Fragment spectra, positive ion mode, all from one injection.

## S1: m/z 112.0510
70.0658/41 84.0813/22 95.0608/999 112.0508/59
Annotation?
Ion C4H6N3O+, likely [M+H]+ of C4H5N3O; structure open. Some main peaks are unassigned, so the spectrum may be mixed. Retention time: 7.0 min. Collision energy 35.

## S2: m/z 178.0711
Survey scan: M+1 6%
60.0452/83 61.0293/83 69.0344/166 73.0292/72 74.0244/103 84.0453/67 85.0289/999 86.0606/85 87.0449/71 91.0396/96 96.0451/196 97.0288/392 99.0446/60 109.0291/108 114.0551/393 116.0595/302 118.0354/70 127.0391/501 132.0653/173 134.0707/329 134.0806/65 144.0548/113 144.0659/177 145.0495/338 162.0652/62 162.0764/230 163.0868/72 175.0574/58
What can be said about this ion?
Best ion formula, uncertain: C6H12NO5+. Confidence 0.67. Retention time: 7.1 min. Collision energy 35.
Structure candidates for C6H13NO6 [M+H-H2O]+, most likely first: 2-aminooxy-6-(hydroxymethyl)oxane-3,4,5-triol, NOC1OC(CO)C(O)C(O)C1O (25%); something else (75%)
Peak assignments: 60.0452 = C2H6NO+; 61.0293 = C2H5O2+; 69.0344 = C4H5O+; 73.0292 = C3H5O2+; 74.0244 = C2H4NO2+; 84.0453 = C4H6NO+ (loss of C2H6O4); 85.0289 = C4H5O2+ (loss of C2H7NO3); 86.0606 = C4H8NO+ (loss of C2H4O4); 87.0449 = C4H7O2+ (loss of C2H5NO3); 91.0396 = C3H7O3+ (loss of C3H5NO2); 96.0451 = C5H6NO+ (loss of CH6O4); 97.0288 = C5H5O2+ (loss of CH7NO3); 99.0446 = C5H7O2+ (loss of CH5NO3); 114.0551 = C5H8NO2+ (loss of CH2O2 + H2O); 132.0653 = C5H10NO3+ (loss of CH2O2); 134.0806 = C5H12NO3+ (loss of CO2)

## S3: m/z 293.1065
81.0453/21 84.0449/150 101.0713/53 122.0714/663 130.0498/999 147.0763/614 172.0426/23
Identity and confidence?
Small ions: 122.0714 C6H8N3+, 101.0713 C4H9N2O+, 84.0449 C4H6NO+. Often a marker: 84.0449 (glutamate or glutamine fragment); isomers are possible. The spectrum may be mixed. Retention time: 7.5 min. Collision energy 35.

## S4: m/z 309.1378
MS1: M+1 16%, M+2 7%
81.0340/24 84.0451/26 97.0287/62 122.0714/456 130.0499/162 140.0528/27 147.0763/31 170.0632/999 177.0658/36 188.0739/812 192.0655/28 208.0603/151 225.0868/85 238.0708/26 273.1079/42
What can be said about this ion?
Tentatively Cc1ncc(C[n+]2c(CCO)sc(CCO)c2C)c(N)n1 or a related isomer (C14H21N4O2S, [M]+). Class: Diazines. Confidence 0.52. Retention time: 7.5 min. Collision energy 35.
Structure candidates for C14H21N4O2S [M]+, most likely first: Cc1ncc(C[n+]2c(CCO)sc(CCO)c2C)c(N)n1 (42%); something else (58%)
Peak assignments: 97.0287 = C5H5O2+; 122.0714 = C6H8N3+; 170.0632 = C8H12NOS+; 188.0739 = C8H14NO2S+

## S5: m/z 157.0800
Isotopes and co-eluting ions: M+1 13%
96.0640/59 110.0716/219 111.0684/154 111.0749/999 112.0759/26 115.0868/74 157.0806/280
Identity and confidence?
The ion is C6H10N3O2+. The selected precursor is its M+1 isotope peak. Retention time: 7.7 min. Collision energy 35.

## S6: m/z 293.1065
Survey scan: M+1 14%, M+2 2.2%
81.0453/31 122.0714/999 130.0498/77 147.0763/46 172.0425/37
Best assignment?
Small ions: 122.0714 C6H8N3+. Tentative formulas, best first: C13H17N4O2S+ (67% of fragment height). The first would be C13H16N4O2S as [M+H]+. Retention time: 7.9 min. Collision energy 35.

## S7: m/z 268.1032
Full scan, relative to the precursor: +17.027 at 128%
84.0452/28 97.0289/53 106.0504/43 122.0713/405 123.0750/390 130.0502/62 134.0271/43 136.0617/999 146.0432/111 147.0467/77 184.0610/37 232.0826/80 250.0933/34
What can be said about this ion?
Tentatively Adenosine, Nc1ncnc2c1ncn2C1OC(CO)C(O)C1O or a related isomer (C10H13N5O4, [M+H]+). Confidence 0.56. Retention time: 8.0 min. Collision energy 35.
Structure candidates for C10H13N5O4 [M+H]+, most likely first: Adenosine, Nc1ncnc2c1ncn2C1OC(CO)C(O)C1O (16%); something else (84%)
Peak assignments: 97.0289 = C5H5O2+; 106.0504 = C3H8NO3+; 122.0713 = C6H8N3+; 130.0502 = C5H8NO3+; 136.0617 = C5H6N5+; 232.0826 = C10H10N5O2+ (loss of 2 H2O)

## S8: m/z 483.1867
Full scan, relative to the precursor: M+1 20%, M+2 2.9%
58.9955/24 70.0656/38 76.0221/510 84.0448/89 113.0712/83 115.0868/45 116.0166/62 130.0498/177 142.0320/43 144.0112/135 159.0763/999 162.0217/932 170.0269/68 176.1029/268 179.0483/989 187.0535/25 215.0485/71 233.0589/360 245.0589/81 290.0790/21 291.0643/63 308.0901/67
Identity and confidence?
Small ions: 159.0763 C6H11N2O3+, 130.0498 C5H8NO3+, 113.0712 C5H9N2O+, 84.0448 C4H6NO+. Tentative formulas, best first: C25H28FN4O3S+ (100% of fragment height). Retention time: 8.3 min. Collision energy 35.

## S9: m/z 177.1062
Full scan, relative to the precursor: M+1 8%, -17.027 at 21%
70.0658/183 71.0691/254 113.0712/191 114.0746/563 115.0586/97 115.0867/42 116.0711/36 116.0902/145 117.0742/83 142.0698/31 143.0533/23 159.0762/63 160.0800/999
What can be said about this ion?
The ion is C6H14N3O3+. The selected precursor is its M+1 isotope peak. Retention time: 8.4 min. Collision energy 35.

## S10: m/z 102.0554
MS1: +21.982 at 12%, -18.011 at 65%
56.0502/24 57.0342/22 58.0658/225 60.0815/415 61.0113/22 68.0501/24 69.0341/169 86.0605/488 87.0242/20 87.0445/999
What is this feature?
Best ion formula, uncertain: C4H8NO2+. May be an in-source fragment. Retention time: 8.5 min. Collision energy 35.

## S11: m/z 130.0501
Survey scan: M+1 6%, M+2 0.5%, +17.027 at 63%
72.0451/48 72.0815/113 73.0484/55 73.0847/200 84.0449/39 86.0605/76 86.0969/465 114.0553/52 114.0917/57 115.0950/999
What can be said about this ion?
Best ion formula, uncertain: C5H8NO3+. Some main peaks are unassigned, so the spectrum may be mixed. Retention time: 8.5 min. Collision energy 35.

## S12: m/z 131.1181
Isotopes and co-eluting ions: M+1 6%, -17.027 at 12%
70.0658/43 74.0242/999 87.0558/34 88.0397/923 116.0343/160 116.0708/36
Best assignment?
Best ion formula, uncertain: C6H15N2O+. Some main peaks are unassigned, so the spectrum may be mixed. Retention time: 8.6 min. Collision energy 35.

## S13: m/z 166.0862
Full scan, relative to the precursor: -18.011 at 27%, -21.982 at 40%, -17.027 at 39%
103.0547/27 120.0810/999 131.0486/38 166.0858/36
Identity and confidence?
[M+H]+ of C9H11NO2; probably Phenylalanine, NC(Cc1ccccc1)C(=O)O or a near isomer. Class: Carboxylic acids and derivatives. Confidence 0.74. Retention time: 8.7 min. Collision energy 35.
Structure candidates for C9H11NO2 [M+H]+, most likely first: Phenylalanine, NC(Cc1ccccc1)C(=O)O (47%); something else (53%)
Peak assignments: 120.0810 = C8H10N+ (loss of CH2O2); 166.0858 = precursor

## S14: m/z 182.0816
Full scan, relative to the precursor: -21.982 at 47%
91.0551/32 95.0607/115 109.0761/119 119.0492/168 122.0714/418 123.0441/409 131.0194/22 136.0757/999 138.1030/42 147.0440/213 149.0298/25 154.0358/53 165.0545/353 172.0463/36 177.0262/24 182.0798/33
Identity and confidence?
Likely Tyrosine, NC(Cc1ccc(O)cc1)C(=O)O (C9H11NO3, [M+H]+). Class: Carboxylic acids and derivatives. Confidence 0.90. Retention time: 8.8 min. Collision energy 35.
Structure candidates for C9H11NO3 [M+H]+, most likely first: Tyrosine, NC(Cc1ccc(O)cc1)C(=O)O (90%); something else (10%)
Peak assignments: 119.0492 = C8H7O+ (loss of CH5NO2); 123.0441 = C7H7O2+ (loss of C2H5NO); 136.0757 = C8H10NO+ tyrosine immonium; 147.0440 = C9H7O2+ (loss of H2O + NH3); 165.0545 = C9H9O3+ (loss of NH3); 182.0798 = precursor

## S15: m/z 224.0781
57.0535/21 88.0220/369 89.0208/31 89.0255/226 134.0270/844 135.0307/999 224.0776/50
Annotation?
The ion is C7H15N2O4S+. Class: Carboxylic acids and derivatives. The selected precursor is its M+1 isotope peak. Confidence 0.98. Retention time: 9.2 min. Collision energy 35.

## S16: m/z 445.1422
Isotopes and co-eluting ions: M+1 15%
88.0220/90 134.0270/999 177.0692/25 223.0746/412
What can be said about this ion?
Likely Cystathionine, NC(CCSCC(N)C(=O)O)C(=O)O (C7H14N2O4S, [2M+H]+). Class: Carboxylic acids and derivatives. This ion alone may not settle the call. Confidence 0.83. Retention time: 9.2 min. Collision energy 35.
Peak assignments: 88.0220 = C3H6NS+; 134.0270 = C4H8NO2S+; 223.0746 = C7H15N2O4S+

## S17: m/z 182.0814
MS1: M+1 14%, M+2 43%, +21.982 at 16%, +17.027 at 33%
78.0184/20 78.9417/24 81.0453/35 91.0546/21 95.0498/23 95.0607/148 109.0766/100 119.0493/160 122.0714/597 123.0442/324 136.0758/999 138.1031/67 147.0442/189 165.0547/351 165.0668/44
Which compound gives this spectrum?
Likely Tyrosine, NC(Cc1ccc(O)cc1)C(=O)O (C9H11NO3, [M+H]+). Class: Carboxylic acids and derivatives. Confidence 0.89. Retention time: 9.4 min. Collision energy 35.
Structure candidates for C9H11NO3 [M+H]+, most likely first: Tyrosine, NC(Cc1ccc(O)cc1)C(=O)O (89%); something else (11%)
Peak assignments: 119.0493 = C8H7O+ (loss of CH5NO2); 123.0442 = C7H7O2+ (loss of C2H5NO); 136.0758 = C8H10NO+ tyrosine immonium; 147.0442 = C9H7O2+ (loss of H2O + NH3); 165.0547 = C9H9O3+ (loss of NH3)

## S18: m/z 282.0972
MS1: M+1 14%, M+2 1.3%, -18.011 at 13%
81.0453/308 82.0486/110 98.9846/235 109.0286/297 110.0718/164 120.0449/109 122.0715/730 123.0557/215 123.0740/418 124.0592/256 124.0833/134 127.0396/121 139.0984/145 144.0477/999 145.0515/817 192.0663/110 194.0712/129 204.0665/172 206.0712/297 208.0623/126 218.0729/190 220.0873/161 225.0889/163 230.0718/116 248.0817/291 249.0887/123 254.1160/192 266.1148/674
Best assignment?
The ion is C13H16NO6+. This ion alone may not settle the call. Some main peaks are unassigned, so the spectrum may be mixed. Retention time: 9.6 min. Collision energy 35.

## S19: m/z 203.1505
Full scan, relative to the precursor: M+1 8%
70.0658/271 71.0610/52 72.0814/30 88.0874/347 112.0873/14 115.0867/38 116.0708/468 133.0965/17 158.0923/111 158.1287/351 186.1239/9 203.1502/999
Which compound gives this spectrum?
[M+H]+ of C8H18N4O2; best candidate, uncertain: Symmetric dimethylarginine, CN=C(NC)NCCCC(N)C(=O)O. Class: Carboxylic acids and derivatives. Confidence 0.53. Retention time: 9.7 min. Collision energy 35.
Structure candidates for C8H18N4O2 [M+H]+, most likely first: Symmetric dimethylarginine, CN=C(NC)NCCCC(N)C(=O)O (53%); N,N-dimethylarginine, [H]N=C(NCCCC(N)C(=O)O)N(C)C (12%); something else (35%)
Peak assignments: 70.0658 = C4H8N+; 71.0610 = C3H7N2+; 72.0814 = C4H10N+; 88.0874 = C3H10N3+; 115.0867 = C5H11N2O+ (loss of C3H8N2O); 116.0708 = C5H10NO2+ (loss of C3H9N3); 158.0923 = C6H12N3O2+ (loss of C2H7N); 158.1287 = C7H16N3O+ (loss of CH3NO); 203.1502 = precursor

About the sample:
Organism or sample type: Saccharomyces cerevisiae
Instrument: Thermo Q Exactive Orbitrap
Genotype: histone H3 H113N mutant
Material: yeast cells
Extract: 80% methanol
Medium: yeast Synthetic Complete Medium
Data set: A pathogenic role for histone H3 copper reductase activity in a yeast model of Friedreich’s Ataxia
